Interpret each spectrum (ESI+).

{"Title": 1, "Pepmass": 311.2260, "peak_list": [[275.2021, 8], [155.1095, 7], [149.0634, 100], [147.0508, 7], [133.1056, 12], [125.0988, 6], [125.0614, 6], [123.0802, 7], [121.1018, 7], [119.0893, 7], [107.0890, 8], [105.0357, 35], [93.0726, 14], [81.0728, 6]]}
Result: Ion formula C18H31O4+; adduct and structure open. A better scan would help confirm this. Some main peaks are unassigned, so the spectrum may be mixed. Eluted at 5.5 min.

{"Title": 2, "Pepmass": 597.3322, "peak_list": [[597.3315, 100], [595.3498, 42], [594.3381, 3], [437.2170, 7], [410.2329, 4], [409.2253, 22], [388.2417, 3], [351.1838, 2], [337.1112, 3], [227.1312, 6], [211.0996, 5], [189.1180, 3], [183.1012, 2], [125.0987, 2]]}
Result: Best ion formula, uncertain: C29H50NaO11+. A better scan would help confirm this. Eluted at 5.7 min.

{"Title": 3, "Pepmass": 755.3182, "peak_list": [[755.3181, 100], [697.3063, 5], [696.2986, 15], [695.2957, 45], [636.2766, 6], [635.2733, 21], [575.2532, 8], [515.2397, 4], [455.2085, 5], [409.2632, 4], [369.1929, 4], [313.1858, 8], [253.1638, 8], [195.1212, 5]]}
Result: Neutral losses: C2H4O2 to 695.2957, C6H12O6 to 575.2532. Ranked ion formulas (unconfirmed): C36H51O17+ (97% of fragment height). Eluted at 5.5 min.

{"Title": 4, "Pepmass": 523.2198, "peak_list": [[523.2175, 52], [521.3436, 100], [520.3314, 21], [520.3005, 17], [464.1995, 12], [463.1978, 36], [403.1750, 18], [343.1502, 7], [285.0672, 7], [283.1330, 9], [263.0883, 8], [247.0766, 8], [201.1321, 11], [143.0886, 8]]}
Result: Best ion formula, uncertain: C24H36NaO11+. A better scan would help confirm this. Eluted at 5.0 min.

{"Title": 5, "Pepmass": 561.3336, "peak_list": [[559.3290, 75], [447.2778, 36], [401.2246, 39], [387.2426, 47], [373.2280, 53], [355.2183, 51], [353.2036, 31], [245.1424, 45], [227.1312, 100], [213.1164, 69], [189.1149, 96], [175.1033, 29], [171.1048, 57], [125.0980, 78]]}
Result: Fragments with one fitting formula: 125.0980 C8H13O+. Eluted at 5.5 min.

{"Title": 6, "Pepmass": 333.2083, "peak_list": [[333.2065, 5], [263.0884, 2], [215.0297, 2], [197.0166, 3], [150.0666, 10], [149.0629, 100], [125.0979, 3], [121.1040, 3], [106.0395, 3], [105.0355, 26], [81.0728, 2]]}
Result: Best ion formula, uncertain: C20H29O4+. A better scan would help confirm this. Some main peaks are unassigned, so the spectrum may be mixed. Eluted at 5.6 min.

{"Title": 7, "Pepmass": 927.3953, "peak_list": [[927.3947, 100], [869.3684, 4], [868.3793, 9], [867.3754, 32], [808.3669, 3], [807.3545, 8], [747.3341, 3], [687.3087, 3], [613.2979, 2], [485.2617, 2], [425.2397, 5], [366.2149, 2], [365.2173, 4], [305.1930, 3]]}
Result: Neutral losses: C2H4O2 to 867.3754, C6H12O6 to 747.3341. Eluted at 5.9 min.

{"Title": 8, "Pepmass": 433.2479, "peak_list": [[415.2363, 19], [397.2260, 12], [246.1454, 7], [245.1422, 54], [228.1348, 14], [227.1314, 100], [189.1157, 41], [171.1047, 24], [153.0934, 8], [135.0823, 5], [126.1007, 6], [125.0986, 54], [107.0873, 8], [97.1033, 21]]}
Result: Reads as magnesium adduct ion (MgC18H39N3O5S+). (p = 0.54). Eluted at 4.9 min.

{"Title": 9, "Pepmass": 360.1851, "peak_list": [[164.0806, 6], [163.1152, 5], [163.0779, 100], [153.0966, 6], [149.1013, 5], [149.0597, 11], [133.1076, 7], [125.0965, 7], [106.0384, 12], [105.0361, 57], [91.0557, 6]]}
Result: Ion formula C20H26NO5+; adduct and structure open. A better scan would help confirm this. Some main peaks are unassigned, so the spectrum may be mixed. Eluted at 5.1 min.

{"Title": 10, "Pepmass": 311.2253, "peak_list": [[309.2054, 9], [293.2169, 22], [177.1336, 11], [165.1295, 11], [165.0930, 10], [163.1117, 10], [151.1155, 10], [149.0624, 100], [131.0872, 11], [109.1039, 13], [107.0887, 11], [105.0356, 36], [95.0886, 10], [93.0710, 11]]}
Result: Ion formula C18H31O4+; adduct and structure open. A better scan would help confirm this. Some main peaks are unassigned, so the spectrum may be mixed. Eluted at 4.9 min.

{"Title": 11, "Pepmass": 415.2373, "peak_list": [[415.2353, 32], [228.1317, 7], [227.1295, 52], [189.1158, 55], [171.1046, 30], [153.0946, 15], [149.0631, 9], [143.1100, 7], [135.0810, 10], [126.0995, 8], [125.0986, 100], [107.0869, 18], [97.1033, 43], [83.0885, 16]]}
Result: Best ion formula, uncertain: C21H35O8+. A better scan would help confirm this. Some main peaks are unassigned, so the spectrum may be mixed. Eluted at 4.9 min.

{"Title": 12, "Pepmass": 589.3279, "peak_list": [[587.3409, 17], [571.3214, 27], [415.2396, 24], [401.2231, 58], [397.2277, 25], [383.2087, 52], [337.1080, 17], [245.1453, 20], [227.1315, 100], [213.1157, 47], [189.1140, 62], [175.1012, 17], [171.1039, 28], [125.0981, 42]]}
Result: Best ion formula, uncertain: C29H49O12+. This ion alone may not settle the call. Eluted at 5.7 min.

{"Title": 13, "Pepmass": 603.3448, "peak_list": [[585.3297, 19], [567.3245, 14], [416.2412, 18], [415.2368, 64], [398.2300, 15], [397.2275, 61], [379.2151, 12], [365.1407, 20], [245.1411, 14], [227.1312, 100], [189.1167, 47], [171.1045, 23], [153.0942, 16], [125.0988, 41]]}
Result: Best ion formula, uncertain: C30H51O12+. Eluted at 5.8 min.

{"Title": 14, "Pepmass": 611.3105, "peak_list": [[611.3116, 100, "precursor"], [609.3324, 7], [608.3550, 2], [438.2158, 3], [437.2186, 9], [424.2081, 4], [423.2045, 26], [365.1432, 4], [337.1074, 5, "C11H22NaO10+"], [267.1628, 3, "C15H23O4+"], [227.1335, 6], [211.0975, 6, "C11H15O4+"], [197.0818, 2, "C10H13O4+"], [125.0998, 2]]}
Result: Best ion formula, uncertain: C29H48NaO12+. Eluted at 5.6 min.

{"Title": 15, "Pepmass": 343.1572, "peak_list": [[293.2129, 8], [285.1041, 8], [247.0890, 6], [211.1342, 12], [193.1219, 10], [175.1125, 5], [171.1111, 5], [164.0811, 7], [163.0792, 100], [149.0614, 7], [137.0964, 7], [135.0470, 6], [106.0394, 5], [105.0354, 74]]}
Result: Best ion formula, uncertain: C20H23O5+. Some main peaks are unassigned, so the spectrum may be mixed. Eluted at 5.0 min.

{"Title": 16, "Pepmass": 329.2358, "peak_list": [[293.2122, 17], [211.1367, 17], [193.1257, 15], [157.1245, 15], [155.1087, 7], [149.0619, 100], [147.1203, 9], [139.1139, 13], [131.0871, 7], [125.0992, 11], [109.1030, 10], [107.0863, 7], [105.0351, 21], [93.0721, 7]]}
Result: Ion formula C18H33O5+; adduct and structure open. This ion alone may not settle the call. Some main peaks are unassigned, so the spectrum may be mixed. Eluted at 5.0 min.

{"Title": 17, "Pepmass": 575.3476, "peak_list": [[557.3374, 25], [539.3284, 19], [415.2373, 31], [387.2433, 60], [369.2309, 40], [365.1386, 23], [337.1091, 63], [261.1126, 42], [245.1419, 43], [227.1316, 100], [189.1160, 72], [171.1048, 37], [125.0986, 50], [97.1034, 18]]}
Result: Best ion formula, uncertain: C29H51O11+. A better scan would help confirm this. Some main peaks are unassigned, so the spectrum may be mixed. Eluted at 5.7 min.

{"Title": 18, "Pepmass": 583.2417, "peak_list": [[583.2405, 100, "precursor"], [581.3678, 29], [580.3569, 18], [524.2230, 18], [523.2186, 79], [464.2017, 13], [463.2004, 39, "C24H31O9+ (loss of C2H9NaO4)"], [403.1734, 20, "C20H28NaO7+ (loss of C6H12O6)"], [387.2112, 9, "C21H32NaO5+ (loss of C5H8O8)"], [283.1311, 11], [267.1587, 20], [202.1385, 10], [201.1301, 17, "C14H17O+"], [143.0878, 25]]}
Result: Best ion formula, uncertain: C26H40NaO13+. (p = 0.58). Eluted at 5.0 min.

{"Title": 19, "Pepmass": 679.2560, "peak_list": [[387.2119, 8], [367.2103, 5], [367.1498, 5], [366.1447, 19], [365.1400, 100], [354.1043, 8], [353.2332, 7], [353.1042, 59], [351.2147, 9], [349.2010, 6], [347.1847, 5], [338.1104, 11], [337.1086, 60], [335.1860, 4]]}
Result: Ranked ion formulas (unconfirmed): C40H39O10+ (97% of fragment height). Eluted at 5.1 min.

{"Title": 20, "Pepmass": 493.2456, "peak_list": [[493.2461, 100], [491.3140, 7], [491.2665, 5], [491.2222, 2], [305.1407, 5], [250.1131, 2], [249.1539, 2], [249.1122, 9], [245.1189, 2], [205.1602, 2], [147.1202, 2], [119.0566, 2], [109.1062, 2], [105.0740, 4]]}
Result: Best ion formula, uncertain: C24H38NaO9+. A better scan would help confirm this. Eluted at 5.3 min.

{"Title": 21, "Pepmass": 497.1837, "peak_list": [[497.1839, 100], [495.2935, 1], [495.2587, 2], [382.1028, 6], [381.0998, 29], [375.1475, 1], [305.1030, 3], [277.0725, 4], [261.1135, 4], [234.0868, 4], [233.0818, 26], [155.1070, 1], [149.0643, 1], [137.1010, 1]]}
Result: Best ion formula, uncertain: C25H30NaO9+. A better scan would help confirm this. Eluted at 5.7 min.

{"Title": 22, "Pepmass": 583.3141, "peak_list": [[583.3139, 100, "precursor"], [581.3395, 42], [580.3611, 15], [580.3203, 9], [409.2274, 8, "C22H33O7+ (loss of C6H15NaO4)"], [395.2074, 16], [371.2218, 7, "C21H32NaO4+"], [347.1909, 6], [338.1125, 16], [337.1074, 46, "C11H22NaO10+"], [273.1160, 8, "C9H21O9+"], [268.1632, 6], [267.1600, 30], [227.1262, 7]]}
Result: Ion C28H48NaO11+, likely [M+Na]+ of C28H48O11; structure open. A better scan would help confirm this. (p = 0.71). Eluted at 5.6 min.

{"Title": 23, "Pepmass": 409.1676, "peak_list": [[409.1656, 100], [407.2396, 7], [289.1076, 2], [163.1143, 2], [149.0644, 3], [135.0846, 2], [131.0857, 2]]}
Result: Best ion formula, uncertain: C22H26NaO6+. A better scan would help confirm this. Eluted at 5.3 min.

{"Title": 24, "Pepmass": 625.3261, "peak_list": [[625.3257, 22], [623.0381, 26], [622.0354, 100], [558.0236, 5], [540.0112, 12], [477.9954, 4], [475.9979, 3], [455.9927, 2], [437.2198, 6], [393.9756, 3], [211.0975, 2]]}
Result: Best ion formula, uncertain: C30H50NaO12+. A better scan would help confirm this. Some main peaks are unassigned, so the spectrum may be mixed. Eluted at 5.8 min.

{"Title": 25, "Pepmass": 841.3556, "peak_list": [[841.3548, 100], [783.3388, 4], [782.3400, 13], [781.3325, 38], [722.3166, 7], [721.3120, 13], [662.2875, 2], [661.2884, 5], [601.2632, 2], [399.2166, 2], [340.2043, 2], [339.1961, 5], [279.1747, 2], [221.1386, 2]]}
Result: Neutral losses: C2H4O2 to 781.3325, C6H12O6 to 661.2884. Eluted at 5.7 min.

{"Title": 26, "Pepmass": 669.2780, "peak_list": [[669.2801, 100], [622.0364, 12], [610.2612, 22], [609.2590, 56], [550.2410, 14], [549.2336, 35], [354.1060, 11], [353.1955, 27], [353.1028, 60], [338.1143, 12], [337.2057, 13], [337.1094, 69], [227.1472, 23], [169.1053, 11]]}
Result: Best ion formula, uncertain: C30H46NaO15+. (p = 0.69). Eluted at 5.3 min.

{"Title": 27, "Pepmass": 405.2522, "peak_list": [[388.2464, 10], [387.2420, 44, "C20H35O7+ (loss of H2O)"], [369.2311, 19, "C20H33O6+ (loss of 2 H2O)"], [245.1411, 77, "C12H21O5+ (loss of C8H16O3)"], [227.1306, 64, "C12H19O4+ (loss of C8H18O4)"], [217.1466, 59], [189.1147, 61, "C9H17O4+"], [171.1046, 41], [153.0938, 17], [126.0992, 11], [125.0980, 100, "C8H13O+"], [107.0870, 24, "C8H11+"], [97.1028, 38, "C7H13+"], [83.0862, 15, "C6H11+"]]}
Result: Best ion formula, uncertain: C20H37O8+. Eluted at 4.7 min.

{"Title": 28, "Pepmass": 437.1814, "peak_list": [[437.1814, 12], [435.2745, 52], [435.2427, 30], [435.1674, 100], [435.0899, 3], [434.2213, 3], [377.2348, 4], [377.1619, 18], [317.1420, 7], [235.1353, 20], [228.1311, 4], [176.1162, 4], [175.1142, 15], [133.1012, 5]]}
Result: Best ion formula, uncertain: C20H30NaO9+. A better scan would help confirm this. Some main peaks are unassigned, so the spectrum may be mixed. Eluted at 4.8 min.

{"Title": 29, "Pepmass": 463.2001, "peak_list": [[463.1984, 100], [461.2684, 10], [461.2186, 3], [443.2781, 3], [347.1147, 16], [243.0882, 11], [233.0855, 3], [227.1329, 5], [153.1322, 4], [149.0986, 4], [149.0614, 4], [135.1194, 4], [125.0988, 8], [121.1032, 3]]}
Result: Best ion formula, uncertain: C22H32NaO9+. A better scan would help confirm this. Eluted at 5.4 min.

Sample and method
Organism or sample type: Homo sapiens
Acquired on: maXis
Preparation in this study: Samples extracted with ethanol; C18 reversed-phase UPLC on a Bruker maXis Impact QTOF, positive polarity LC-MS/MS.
Method: C18 RP-UPLC maXis Impact positive mode
Clinical group: healthy late preterm infant
Material: skin swab
Keywords: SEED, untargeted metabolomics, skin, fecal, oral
